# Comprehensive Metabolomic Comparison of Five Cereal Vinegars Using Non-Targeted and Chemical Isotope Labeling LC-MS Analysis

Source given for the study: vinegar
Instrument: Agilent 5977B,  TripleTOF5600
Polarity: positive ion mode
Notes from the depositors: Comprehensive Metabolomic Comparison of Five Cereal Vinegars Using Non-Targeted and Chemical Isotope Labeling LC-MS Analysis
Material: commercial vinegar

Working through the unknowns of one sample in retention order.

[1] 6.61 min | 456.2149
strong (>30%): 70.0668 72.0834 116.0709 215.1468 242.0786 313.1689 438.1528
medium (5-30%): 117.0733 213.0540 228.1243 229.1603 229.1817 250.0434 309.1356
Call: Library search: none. Formula: undetermined. Low-mass fragments fit 116.0709 C5H10NO2+.

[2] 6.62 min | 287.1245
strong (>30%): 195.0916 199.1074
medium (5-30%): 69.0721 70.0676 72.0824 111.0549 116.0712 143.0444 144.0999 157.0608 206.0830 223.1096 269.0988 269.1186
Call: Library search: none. Formula: undetermined. Mass differences fit CH2O2 + H2O to 223.1096. Low-mass fragments fit 143.0444 C5H7N2O3+, 116.0712 C5H10NO2+, 111.0549 C5H7N2O+.

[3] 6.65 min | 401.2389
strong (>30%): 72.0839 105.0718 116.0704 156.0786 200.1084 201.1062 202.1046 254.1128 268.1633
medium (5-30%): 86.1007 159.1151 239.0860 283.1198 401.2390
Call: Best ion formula, uncertain: C18H33N4O6+. This ion alone may not settle the call.
Peak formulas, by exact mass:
  116.0704 C5H10NO2+
  200.1084 C13H14NO+
  254.1128 C11H16N3O4+
  283.1198 C14H19O6+
  401.2390 C18H33N4O6+ precursor

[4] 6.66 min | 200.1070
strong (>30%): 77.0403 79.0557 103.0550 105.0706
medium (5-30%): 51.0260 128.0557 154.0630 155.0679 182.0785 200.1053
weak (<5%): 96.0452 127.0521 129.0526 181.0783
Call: Best ion formula, uncertain: C13H14NO+. The call may need more than this one scan.

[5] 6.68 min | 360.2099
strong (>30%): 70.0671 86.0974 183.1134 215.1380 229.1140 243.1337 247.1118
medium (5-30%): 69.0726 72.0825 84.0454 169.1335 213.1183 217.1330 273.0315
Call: Best ion formula, uncertain: C16H30N3O6+. This scan alone may not settle the call.
Peak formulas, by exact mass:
  84.0454 C4H6NO+
  86.0974 C5H12N+
  169.1335 C9H17N2O+
  183.1134 C9H15N2O2+
  215.1380 C10H19N2O3+
  217.1330 C13H17N2O+
  243.1337 C11H19N2O4+
Candidates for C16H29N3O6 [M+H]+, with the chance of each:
  Ile-Glu-Val, CCC(C)C(N)C(=O)NC(CCC(=O)O)C(=O)NC(C(=O)O)C(C)C 23%
  Leu-Glu-Val, CC(C)CC(N)C(=O)NC(CCC(=O)O)C(=O)NC(C(=O)O)C(C)C 5%
  not listed 72%

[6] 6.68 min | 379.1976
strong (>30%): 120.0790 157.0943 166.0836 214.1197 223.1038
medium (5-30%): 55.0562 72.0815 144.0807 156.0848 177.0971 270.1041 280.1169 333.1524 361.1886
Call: C18H27N4O5+; most likely C18H26N4O5 as [M+H]+. No structure assigned. Class: Polypeptides. This scan alone may not settle the call.
Peak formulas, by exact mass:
  72.0815 C4H10N+
  144.0807 C10H10N+
  177.0971 C5H13N4O3+
  214.1197 C9H16N3O3+
  223.1038 C6H15N4O5+
  280.1169 C14H18NO5+
  361.1886 C18H25N4O4+
Candidates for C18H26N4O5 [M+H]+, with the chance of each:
  CC(C)C(N)C(=O)NCC(=O)NCC(=O)NC(Cc1ccccc1)C(=O)O (in silico) 15%
  not listed 85%

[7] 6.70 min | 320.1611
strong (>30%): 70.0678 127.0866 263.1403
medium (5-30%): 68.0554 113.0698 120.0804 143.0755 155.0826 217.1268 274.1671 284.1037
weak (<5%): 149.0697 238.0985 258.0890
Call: Ion formula C16H22N3O4+; adduct and structure open. Class: Polypeptides.
Peak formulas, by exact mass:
  113.0698 C5H9N2O+
  120.0804 C8H10N+
  127.0866 C6H11N2O+
  155.0826 C7H11N2O2+
  263.1403 C14H19N2O3+

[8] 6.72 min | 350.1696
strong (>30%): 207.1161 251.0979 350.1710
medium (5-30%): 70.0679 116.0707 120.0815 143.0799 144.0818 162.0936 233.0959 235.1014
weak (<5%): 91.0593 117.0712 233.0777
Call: Best ion formula, uncertain: C15H25N3NaO5+. This ion alone may not settle the call.

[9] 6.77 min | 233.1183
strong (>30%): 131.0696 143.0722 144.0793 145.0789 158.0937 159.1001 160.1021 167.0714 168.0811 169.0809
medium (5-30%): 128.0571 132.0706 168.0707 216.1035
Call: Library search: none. Formula: undetermined.

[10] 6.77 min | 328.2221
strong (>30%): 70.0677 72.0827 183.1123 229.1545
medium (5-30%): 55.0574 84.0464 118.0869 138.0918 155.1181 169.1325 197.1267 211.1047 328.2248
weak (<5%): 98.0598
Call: [M+H]+ of C16H29N3O4; a weak lead is Diprotin B, CC(C)CC(NC(=O)C1CCCN1C(=O)C(N)C(C)C)C(=O)O or something close to it. This scan alone may not settle the call.
Peak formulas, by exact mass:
  118.0869 C5H12NO2+
  138.0918 C8H12NO+
  155.1181 C8H15N2O+
  169.1325 C9H17N2O+
  183.1123 C9H15N2O2+
  229.1545 C11H21N2O3+
  328.2248 C16H30N3O4+ precursor
Candidates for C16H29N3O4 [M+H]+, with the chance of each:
  Diprotin B, CC(C)CC(NC(=O)C1CCCN1C(=O)C(N)C(C)C)C(=O)O 24%
  CCC(C)C(NC(=O)C1CCCN1C(=O)C(N)C(C)C)C(=O)O 9%
  not listed 67%

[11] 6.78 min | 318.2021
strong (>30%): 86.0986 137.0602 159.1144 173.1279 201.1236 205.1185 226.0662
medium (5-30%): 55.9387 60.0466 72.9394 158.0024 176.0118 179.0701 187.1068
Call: Best ion formula, uncertain: C14H28N3O5+. Some main peaks are unassigned, so the spectrum may be mixed.

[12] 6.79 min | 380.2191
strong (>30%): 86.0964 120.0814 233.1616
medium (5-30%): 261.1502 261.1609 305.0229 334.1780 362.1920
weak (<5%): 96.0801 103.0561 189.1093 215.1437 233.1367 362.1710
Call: [M+H]+ of C19H29N3O5; a weak lead is Leu-Phe-Thr, CC(C)CC(N)C(=O)NC(Cc1ccccc1)C(=O)NC(C(=O)O)C(C)O or something close to it. Class: Polypeptides.
Peak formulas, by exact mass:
  86.0964 C5H12N+
  120.0814 C8H10N+
  261.1502 C16H21O3+
  261.1609 C15H21N2O2+
Candidates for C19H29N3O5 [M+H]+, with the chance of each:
  Ile-Phe-Thr, CCC(C)C(N)C(=O)NC(Cc1ccccc1)C(=O)NC(C(=O)O)C(C)O 22%
  Leu-Phe-Thr, CC(C)CC(N)C(=O)NC(Cc1ccccc1)C(=O)NC(C(=O)O)C(C)O 19%
  not listed 59%

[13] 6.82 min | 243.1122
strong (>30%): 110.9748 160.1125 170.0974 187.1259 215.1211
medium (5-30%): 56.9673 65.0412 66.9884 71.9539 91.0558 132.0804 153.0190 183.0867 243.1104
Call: C14H15N2O2+; most likely C14H14N2O2 as [M+H]+. No structure assigned.

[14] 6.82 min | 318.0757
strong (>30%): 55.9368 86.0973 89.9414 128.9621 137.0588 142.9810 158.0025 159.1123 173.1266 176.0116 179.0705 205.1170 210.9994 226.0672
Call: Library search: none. Formula: undetermined. Low-mass fragments fit 86.0973 C5H12N+. Commonly read as 86.0973 (leucine or isoleucine immonium), though other structures fit.

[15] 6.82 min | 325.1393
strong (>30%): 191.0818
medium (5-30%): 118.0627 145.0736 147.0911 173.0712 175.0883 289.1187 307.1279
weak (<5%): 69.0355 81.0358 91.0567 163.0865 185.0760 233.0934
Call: [M+H]+ of C15H20N2O6, probably Quinoxalinedione + 2Methyl +, Cc1cc2[nH]c(=O)c(=O)n(CC(O)C(O)C(O)CO)c2cc1C. Class: Diazanaphthalenes.
Peak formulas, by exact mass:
  147.0911 C9H11N2+
  173.0712 C10H9N2O+
  191.0818 C10H11N2O2+ (*n1c(=O)c(=O)[nH]c2cc(C)c(C)cc21)
  289.1187 C15H17N2O4+
  307.1279 C15H19N2O5+
Candidates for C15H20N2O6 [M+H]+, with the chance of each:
  Quinoxalinedione + 2Methyl +, Cc1cc2[nH]c(=O)c(=O)n(CC(O)C(O)C(O)CO)c2cc1C 76%
  Cc1cc2[nH]c(=O)c(=O)[nH]c2c(CC(O)C(O)C(O)CO)c1C 5%
  not listed 19%

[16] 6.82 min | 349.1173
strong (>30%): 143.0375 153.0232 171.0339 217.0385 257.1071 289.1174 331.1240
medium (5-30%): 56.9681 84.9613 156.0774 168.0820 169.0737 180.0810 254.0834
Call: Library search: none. Formula candidates: C12H21N4O6S+, score 0.10.

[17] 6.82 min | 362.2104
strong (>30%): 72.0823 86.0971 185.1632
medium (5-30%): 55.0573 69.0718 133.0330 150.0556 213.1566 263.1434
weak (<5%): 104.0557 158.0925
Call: Best ion formula, uncertain: C16H32N3O4S+. This scan alone may not settle the call.

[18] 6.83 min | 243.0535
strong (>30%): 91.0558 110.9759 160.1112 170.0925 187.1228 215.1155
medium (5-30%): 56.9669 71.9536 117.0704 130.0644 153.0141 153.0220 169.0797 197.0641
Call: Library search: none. Formula: undetermined.

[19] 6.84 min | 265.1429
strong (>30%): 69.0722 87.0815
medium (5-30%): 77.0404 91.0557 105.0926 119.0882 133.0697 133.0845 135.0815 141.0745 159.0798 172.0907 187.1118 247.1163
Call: C15H21O4+; most likely C15H20O4 as [M+H]+. No structure assigned. Some main peaks are unassigned, so the spectrum may be mixed.

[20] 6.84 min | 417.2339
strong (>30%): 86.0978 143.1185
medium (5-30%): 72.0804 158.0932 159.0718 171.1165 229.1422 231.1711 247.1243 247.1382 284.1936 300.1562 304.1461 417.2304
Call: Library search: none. Formula: undetermined. Low-mass fragments fit 171.1165 C13H15+, 72.0804 C4H10N+.

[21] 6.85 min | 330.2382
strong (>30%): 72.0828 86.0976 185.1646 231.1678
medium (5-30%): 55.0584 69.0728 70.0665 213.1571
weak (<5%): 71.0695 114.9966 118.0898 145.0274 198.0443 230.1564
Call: [M+H]+ of C16H31N3O4; a weak lead is Val-Val-Ile, CCC(C)C(NC(=O)C(NC(=O)C(N)C(C)C)C(C)C)C(=O)O or something close to it. This scan alone may not settle the call.
Peak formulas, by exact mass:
  86.0976 C5H12N+
  185.1646 C10H21N2O+
Candidates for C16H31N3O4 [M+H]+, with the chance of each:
  Val-Val-Ile, CCC(C)C(NC(=O)C(NC(=O)C(N)C(C)C)C(C)C)C(=O)O 19%
  Val-Ile-Val, CCC(C)C(NC(=O)C(N)C(C)C)C(=O)NC(C(=O)O)C(C)C 11%
  not listed 70%

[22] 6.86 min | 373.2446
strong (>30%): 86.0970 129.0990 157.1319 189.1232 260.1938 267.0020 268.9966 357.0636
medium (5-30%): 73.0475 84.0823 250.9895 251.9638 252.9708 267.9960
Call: Best ion formula, uncertain: C17H33N4O5+. Some main peaks are unassigned, so the spectrum may be mixed.

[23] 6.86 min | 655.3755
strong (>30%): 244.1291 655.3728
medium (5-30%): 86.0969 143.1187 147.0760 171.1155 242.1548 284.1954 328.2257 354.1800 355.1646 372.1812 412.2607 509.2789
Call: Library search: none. Formula: undetermined. Low-mass fragments fit 147.0760 C5H11N2O3+, 143.1187 C7H15N2O+, 86.0969 C5H12N+.

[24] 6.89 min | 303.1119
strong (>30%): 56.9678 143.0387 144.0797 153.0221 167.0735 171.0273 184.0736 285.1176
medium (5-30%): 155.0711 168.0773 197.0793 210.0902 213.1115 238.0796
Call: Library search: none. Formula: undetermined. Low-mass fragments fit 155.0711 C8H11O3+.

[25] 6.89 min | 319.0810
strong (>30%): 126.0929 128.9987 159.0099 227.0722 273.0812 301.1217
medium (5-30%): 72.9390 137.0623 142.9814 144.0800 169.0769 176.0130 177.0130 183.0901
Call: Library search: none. Formula: undetermined.

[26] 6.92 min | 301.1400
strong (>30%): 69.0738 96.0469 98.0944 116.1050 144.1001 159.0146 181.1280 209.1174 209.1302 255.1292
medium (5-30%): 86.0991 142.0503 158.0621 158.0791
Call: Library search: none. Formula: undetermined. Low-mass fragments fit 142.0503 C6H8NO3+.

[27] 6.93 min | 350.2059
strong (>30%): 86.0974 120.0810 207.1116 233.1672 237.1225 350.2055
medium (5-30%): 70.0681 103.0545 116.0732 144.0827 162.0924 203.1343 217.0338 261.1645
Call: [M+Na]+ of C16H29N3O4; a weak lead is Diprotin B, CC(C)CC(NC(=O)C1CCCN1C(=O)C(N)C(C)C)C(=O)O or something close to it. This ion alone may not settle the call.
Peak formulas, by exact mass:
  86.0974 C5H12N+
  103.0545 C8H7+
  120.0810 C8H10N+
  162.0924 C10H12NO+
  350.2055 C16H29N3NaO4+ precursor

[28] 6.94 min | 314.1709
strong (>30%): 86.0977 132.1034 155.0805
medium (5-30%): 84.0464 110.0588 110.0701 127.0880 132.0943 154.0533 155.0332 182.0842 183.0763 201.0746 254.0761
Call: Best ion formula, uncertain: C14H24N3O5+. This scan alone may not settle the call.

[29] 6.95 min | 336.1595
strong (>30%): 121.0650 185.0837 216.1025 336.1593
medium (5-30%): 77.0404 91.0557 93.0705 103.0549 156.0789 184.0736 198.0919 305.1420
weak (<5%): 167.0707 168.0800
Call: C21H22NO3+; most likely C21H21NO3 as [M+H]+. No structure assigned.
Peak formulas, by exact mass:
  93.0705 C7H9+
  103.0549 C8H7+
  121.0650 C8H9O+
  185.0837 C12H11NO+•
  198.0919 C13H12NO+
  216.1025 C13H14NO2+
  336.1593 C21H22NO3+ precursor
